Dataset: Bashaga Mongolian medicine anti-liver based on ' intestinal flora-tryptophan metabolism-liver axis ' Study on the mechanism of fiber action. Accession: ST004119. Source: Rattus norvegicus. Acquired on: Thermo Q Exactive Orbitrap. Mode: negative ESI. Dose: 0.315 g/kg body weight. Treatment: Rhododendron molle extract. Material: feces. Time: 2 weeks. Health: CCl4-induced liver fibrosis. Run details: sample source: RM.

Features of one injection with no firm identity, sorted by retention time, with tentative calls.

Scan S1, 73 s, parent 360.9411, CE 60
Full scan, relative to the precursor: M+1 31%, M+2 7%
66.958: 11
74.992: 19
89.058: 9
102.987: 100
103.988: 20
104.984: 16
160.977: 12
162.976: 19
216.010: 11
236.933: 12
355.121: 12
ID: Reads as inorganic or metal-containing ion. (p = 0.80)

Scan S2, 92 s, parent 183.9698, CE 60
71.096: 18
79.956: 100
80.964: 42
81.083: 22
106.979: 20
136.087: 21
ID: Reads as inorganic or metal-containing ion. (p = 0.65)

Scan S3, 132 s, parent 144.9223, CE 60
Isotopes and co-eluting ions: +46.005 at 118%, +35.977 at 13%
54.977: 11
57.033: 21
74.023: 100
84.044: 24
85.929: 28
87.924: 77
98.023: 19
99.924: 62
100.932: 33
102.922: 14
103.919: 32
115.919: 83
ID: Reads as inorganic or metal-containing ion. (p = 0.80)

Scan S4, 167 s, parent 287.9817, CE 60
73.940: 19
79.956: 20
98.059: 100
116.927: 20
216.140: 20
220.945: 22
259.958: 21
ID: Reads as inorganic or metal-containing ion. (p = 0.65)

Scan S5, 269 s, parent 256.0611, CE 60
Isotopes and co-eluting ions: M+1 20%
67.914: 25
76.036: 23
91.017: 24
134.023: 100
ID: Tentative composition C14H10NO4-. Much of the strong signal is not assigned to this ion.

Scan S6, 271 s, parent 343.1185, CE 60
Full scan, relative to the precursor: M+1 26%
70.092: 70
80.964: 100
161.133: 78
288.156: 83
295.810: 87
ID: The ion is C19H19O6-. This ion alone may not settle the call. Much of the strong signal is not assigned to this ion.

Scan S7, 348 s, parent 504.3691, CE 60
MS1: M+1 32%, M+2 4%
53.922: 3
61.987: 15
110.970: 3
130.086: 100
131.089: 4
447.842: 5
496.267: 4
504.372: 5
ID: Tentative composition C30H50NO5-.

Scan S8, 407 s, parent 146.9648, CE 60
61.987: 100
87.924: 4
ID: Reads as inorganic or metal-containing ion. This scan alone may not settle the call. (p = 0.77)
